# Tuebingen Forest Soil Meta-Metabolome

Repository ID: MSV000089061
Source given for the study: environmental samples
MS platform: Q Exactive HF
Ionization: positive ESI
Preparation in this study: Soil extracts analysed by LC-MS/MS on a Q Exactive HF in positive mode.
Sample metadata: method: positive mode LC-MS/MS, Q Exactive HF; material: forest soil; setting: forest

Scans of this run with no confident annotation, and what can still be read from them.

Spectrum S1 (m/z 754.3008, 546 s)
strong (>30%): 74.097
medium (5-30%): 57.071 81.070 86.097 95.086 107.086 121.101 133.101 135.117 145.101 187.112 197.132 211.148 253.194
Fragments with one fitting formula: 107.086 C8H11+, 95.086 C7H11+, 86.097 C5H12N+, 81.070 C6H9+, 74.097 C4H12N+. Ranked ion formulas (unconfirmed): C46H44NO9+ (86% of fragment height). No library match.

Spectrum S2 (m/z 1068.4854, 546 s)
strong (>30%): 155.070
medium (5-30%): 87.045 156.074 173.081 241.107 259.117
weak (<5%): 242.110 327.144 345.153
Likely formula C48H74O25 ([M+NH4]+, ion C48H78NO25+). Class: Carboxylic acids and derivatives.
Fragment ions: 87.045 = C4H7O2+ | 155.070 = C8H11O3+ | 173.081 = C8H13O4+ | 241.107 = C12H17O5+ | 259.117 = C12H19O6+
Chance of each structure for C48H74O25 [M+NH4]+: CC(O)CC(=O)OC(C)CC(=O)OC(C)CC(=O)OC(C)CC(=O)OC(C)CC(=O)OC(C)CC(=O)OC(C)CC(=O)OC(C)CC(=O)OC(C)CC(=O)OC(C)CC(=O)OC(C)CC(=O)OC(C)CC(=O)O (in silico): 21% | something else: 79%

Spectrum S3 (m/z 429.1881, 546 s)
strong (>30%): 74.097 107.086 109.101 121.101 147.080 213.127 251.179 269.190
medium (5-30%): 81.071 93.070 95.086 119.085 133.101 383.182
Likely formula C22H30O7 ([M+Na]+, ion C22H30NaO7+).
Fragment ions: 81.071 = C6H9+ | 93.070 = C7H9+ | 95.086 = C7H11+ | 107.086 = C8H11+ | 109.101 = C8H13+ | 119.085 = C9H11+ | 147.080 = C10H11O+ | 213.127 = C15H17O+ | 251.179 = C19H23+ | 269.190 = C19H25O+ | 383.182 = C21H28NaO5+ (loss of CH2O2)

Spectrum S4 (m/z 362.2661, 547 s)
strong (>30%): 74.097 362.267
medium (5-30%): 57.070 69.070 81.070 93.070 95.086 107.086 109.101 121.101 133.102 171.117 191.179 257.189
Likely formula C20H37NO3 ([M+Na]+, ion C20H37NNaO3+). Another ion of the same compound would help confirm this.
Fragment ions: 57.070 = C4H9+ | 69.070 = C5H9+ | 74.097 = C4H12N+ | 81.070 = C6H9+ | 93.070 = C7H9+ | 95.086 = C7H11+ | 107.086 = C8H11+ | 109.101 = C8H13+ | 191.179 = C14H23+ | 257.189 = C18H25O+ | 362.267 = precursor

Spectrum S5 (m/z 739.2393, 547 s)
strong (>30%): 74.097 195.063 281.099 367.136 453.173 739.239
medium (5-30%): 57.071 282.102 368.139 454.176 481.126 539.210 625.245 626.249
No formula scored well. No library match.

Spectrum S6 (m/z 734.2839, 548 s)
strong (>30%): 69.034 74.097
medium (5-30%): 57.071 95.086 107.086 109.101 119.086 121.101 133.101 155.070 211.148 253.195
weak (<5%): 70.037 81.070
Fragments with one fitting formula: 155.070 C8H11O3+, 119.086 C9H11+, 109.101 C8H13+, 107.086 C8H11+, 95.086 C7H11+. No formula scored well. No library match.

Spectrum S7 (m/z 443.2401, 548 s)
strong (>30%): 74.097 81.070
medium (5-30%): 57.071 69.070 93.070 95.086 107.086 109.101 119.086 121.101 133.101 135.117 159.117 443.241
Likely formula C24H36O6 ([M+Na]+, ion C24H36NaO6+). Another ion of the same compound would help confirm this.
Fragment ions: 57.071 = C4H9+ | 69.070 = C5H9+ | 81.070 = C6H9+ | 93.070 = C7H9+ | 95.086 = C7H11+ | 107.086 = C8H11+ | 109.101 = C8H13+ | 119.086 = C9H11+ | 443.241 = precursor

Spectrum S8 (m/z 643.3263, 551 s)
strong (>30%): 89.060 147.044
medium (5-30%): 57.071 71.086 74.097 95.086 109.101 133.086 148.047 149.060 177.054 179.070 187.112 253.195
Fragments with one fitting formula: 109.101 C8H13+, 95.086 C7H11+, 89.060 C4H9O2+. No formula scored well. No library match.

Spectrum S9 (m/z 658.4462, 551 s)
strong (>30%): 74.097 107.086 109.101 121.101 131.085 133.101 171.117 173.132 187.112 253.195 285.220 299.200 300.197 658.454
Fragments with one fitting formula: 109.101 C8H13+, 107.086 C8H11+. No formula scored well. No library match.

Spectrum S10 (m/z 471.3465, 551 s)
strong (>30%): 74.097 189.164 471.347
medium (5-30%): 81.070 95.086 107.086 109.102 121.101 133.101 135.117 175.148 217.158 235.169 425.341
Likely enoxolone, CC1(C(=O)O)CCC2(C)CCC3(C)C(=CC(=O)C4C5(C)CCC(O)C(C)(C)C5CCC43C)C2C1 (C30H46O4, [M+H]+). Class: Prenol lipids.
Fragment ions: 81.070 = C6H9+ | 95.086 = C7H11+ | 107.086 = C8H11+ | 109.102 = C8H13+ | 175.148 = C13H19+ | 189.164 = C14H21+ | 217.158 = C15H21O+ | 235.169 = C15H23O2+ | 425.341 = C29H45O2+ (loss of CH2O2) | 471.347 = precursor
Chance of each structure for C30H46O4 [M+H]+: enoxolone, CC1(C(=O)O)CCC2(C)CCC3(C)C(=CC(=O)C4C5(C)CCC(O)C(C)(C)C5CCC43C)C2C1: 85% | something else: 15%

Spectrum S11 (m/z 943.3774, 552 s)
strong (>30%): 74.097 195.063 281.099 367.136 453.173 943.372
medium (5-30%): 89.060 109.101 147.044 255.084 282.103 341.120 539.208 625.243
Likely formula C42H64O22 ([M+Na]+, ion C42H64NaO22+).
Fragment ions: 89.060 = C4H9O2+ | 109.101 = C8H13+ | 147.044 = C9H7O2+ | 195.063 = C8H12NaO4+ | 255.084 = C10H16NaO6+ | 281.099 = C12H18NaO6+ | 341.120 = C14H22NaO8+ | 367.136 = C16H24NaO8+ | 453.173 = C20H30NaO10+ | 943.372 = precursor
Chance of each structure for C42H64O22 [M+Na]+: CC(=O)OC(C)CC(=O)OC(C)CC(=O)OC(C)CC(=O)OC(C)CC(=O)OC(C)CC(=O)OC(C)CC(=O)OC(C)CC(=O)OC(C)CC(=O)OC(C)CC(=O)OC(C)CC(=O)O (in silico): 18% | something else: 82%

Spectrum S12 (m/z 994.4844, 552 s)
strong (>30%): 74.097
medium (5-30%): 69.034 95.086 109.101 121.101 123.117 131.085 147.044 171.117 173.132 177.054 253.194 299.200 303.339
Fragments with one fitting formula: 123.117 C9H15+, 109.101 C8H13+, 95.086 C7H11+. No formula scored well. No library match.

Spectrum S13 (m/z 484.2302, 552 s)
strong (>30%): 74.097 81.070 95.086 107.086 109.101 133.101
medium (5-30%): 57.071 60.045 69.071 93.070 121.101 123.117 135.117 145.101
Fragments with one fitting formula: 123.117 C9H15+, 109.101 C8H13+, 107.086 C8H11+, 95.086 C7H11+, 93.070 C7H9+, 81.070 C6H9+. No formula scored well. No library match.

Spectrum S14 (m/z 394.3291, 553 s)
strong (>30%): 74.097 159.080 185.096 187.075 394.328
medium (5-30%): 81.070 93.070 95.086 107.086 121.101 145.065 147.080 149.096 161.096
The ion is C22H45NNaO3+. Another ion of the same compound would help confirm this.

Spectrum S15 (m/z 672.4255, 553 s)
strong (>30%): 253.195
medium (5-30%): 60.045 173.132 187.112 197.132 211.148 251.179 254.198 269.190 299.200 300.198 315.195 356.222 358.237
No formula scored well. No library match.

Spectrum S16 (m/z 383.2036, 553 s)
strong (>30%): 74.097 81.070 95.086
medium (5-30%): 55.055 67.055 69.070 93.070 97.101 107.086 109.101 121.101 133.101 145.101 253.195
Fragments with one fitting formula: 109.101 C8H13+, 107.086 C8H11+, 97.101 C7H13+, 95.086 C7H11+, 93.070 C7H9+. No formula scored well. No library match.

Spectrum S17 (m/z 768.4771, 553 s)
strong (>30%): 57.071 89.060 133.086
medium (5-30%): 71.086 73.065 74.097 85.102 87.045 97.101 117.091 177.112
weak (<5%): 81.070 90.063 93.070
Fragments with one fitting formula: 117.091 C6H13O2+, 97.101 C7H13+, 89.060 C4H9O2+, 87.045 C4H7O2+, 85.102 C6H13+. No formula scored well. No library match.

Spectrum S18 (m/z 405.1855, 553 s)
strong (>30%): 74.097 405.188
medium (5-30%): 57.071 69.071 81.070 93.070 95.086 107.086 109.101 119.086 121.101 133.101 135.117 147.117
Fragments with one fitting formula: 119.086 C9H11+, 109.101 C8H13+, 107.086 C8H11+, 95.086 C7H11+, 93.070 C7H9+, 81.070 C6H9+, 74.097 C4H12N+. No formula scored well. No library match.

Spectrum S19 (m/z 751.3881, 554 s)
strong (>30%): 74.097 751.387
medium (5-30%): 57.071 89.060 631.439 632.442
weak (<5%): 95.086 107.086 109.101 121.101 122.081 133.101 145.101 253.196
Fragments with one fitting formula: 122.081 C4H12NO3+, 109.101 C8H13+, 107.086 C8H11+, 95.086 C7H11+. No formula scored well. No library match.

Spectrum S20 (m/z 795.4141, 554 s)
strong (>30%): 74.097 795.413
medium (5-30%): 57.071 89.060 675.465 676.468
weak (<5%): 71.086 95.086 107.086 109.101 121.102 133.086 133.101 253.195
Fragments with one fitting formula: 109.101 C8H13+, 107.086 C8H11+, 95.086 C7H11+, 89.060 C4H9O2+, 74.097 C4H12N+. No formula scored well. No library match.

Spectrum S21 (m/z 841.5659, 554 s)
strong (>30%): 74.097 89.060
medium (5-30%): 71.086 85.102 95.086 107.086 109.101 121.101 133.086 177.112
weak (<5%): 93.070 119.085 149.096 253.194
Fragments with one fitting formula: 109.101 C8H13+, 107.086 C8H11+, 95.086 C7H11+, 89.060 C4H9O2+. No formula scored well. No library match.

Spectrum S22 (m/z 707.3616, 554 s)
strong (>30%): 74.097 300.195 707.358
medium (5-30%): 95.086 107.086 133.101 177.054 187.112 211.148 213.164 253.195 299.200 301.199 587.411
Fragments with one fitting formula: 107.086 C8H11+, 95.086 C7H11+. No formula scored well. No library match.

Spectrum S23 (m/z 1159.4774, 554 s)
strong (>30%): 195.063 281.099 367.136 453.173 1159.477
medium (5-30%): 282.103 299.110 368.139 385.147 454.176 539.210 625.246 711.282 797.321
Likely formula C52H80O27 ([M+Na]+, ion C52H80NaO27+).
Fragment ions: 195.063 = C8H12NaO4+ | 281.099 = C12H18NaO6+ | 299.110 = C12H20NaO7+ | 367.136 = C16H24NaO8+ | 385.147 = C16H26NaO9+ | 453.173 = C20H30NaO10+ | 711.282 = C32H48NaO16+ | 1159.477 = precursor
Chance of each structure for C52H80O27 [M+Na]+: CC(O)CC(=O)OC(C)CC(=O)OC(C)CC(=O)OC(C)CC(=O)OC(C)CC(=O)OC(C)CC(=O)OC(C)CC(=O)OC(C)CC(=O)OC(C)CC(=O)OC(C)CC(=O)OC(C)CC(=O)OC(C)CC(=O)OC(C)CC(=O)O (in silico): 18% | something else: 82%

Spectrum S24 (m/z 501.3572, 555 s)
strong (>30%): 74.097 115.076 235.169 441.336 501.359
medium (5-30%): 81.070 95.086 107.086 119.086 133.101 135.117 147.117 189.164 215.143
Best ion formula, uncertain: C31H49O5+.
Fragment ions: 81.070 = C6H9+ | 95.086 = C7H11+ | 107.086 = C8H11+ | 115.076 = C6H11O2+ | 119.086 = C9H11+ | 189.164 = C14H21+ | 215.143 = C15H19O+ | 235.169 = C15H23O2+ | 441.336 = C29H45O3+ (loss of C2H4O2) | 501.359 = precursor

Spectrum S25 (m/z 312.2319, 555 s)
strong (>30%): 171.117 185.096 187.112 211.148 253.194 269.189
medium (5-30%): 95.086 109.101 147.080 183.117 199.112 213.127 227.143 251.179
The ion is C21H30NO+. A better scan would help confirm this.
Fragment ions: 95.086 = C7H11+ | 109.101 = C8H13+ | 147.080 = C10H11O+ | 183.117 = C14H15+ | 185.096 = C13H13O+ | 187.112 = C13H15O+ | 199.112 = C14H15O+ | 211.148 = C16H19+ | 213.127 = C15H17O+ (loss of C6H13N) | 227.143 = C16H19O+ (loss of C5H11N) | 251.179 = C19H23+ (loss of C2H7NO) | 253.194 = C19H25+ (loss of C2H5NO) | 269.189 = C19H25O+ (loss of C2H5N)

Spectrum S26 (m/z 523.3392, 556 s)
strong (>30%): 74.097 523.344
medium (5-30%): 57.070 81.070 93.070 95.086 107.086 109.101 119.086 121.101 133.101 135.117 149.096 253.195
The ion is C31H48NaO5+. Another ion of the same compound would help confirm this.
Fragment ions: 57.070 = C4H9+ | 81.070 = C6H9+ | 93.070 = C7H9+ | 95.086 = C7H11+ | 107.086 = C8H11+ | 109.101 = C8H13+ | 119.086 = C9H11+ | 149.096 = C10H13O+ | 253.195 = C19H25+ | 523.344 = precursor

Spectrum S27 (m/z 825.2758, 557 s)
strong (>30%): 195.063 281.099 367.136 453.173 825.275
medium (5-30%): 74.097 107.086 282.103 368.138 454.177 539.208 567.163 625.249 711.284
Fragments with one fitting formula: 107.086 C8H11+. No formula scored well. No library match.

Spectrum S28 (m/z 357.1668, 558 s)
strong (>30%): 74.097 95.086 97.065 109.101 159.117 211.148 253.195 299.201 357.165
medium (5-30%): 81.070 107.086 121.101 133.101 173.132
Best ion formula, uncertain: C19H26NaO5+. Another ion of the same compound would help confirm this.
Fragment ions: 81.070 = C6H9+ | 95.086 = C7H11+ | 97.065 = C6H9O+ | 107.086 = C8H11+ | 109.101 = C8H13+ | 211.148 = C16H19+ | 357.165 = precursor

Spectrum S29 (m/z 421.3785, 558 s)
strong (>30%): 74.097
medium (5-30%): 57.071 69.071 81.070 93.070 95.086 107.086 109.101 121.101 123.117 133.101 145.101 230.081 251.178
Fragments with one fitting formula: 123.117 C9H15+, 109.101 C8H13+, 107.086 C8H11+, 95.086 C7H11+, 93.070 C7H9+. No formula scored well. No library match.
